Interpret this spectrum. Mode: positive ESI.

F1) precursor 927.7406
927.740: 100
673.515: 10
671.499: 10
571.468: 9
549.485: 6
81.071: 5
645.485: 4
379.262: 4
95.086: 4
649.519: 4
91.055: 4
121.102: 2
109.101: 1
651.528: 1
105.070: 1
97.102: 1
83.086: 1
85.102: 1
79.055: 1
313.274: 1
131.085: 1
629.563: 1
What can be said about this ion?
Ion formula probably C59H100NaO6+. Elutes at 30.5 min.

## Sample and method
Organism or sample type: Homo sapiens
Acquired on: Exactive (Thermo Scientific)
Material: hepatoma cells
Extract: chloroform/methanol
Strain: HepG2
Treatment: palmitate
Title: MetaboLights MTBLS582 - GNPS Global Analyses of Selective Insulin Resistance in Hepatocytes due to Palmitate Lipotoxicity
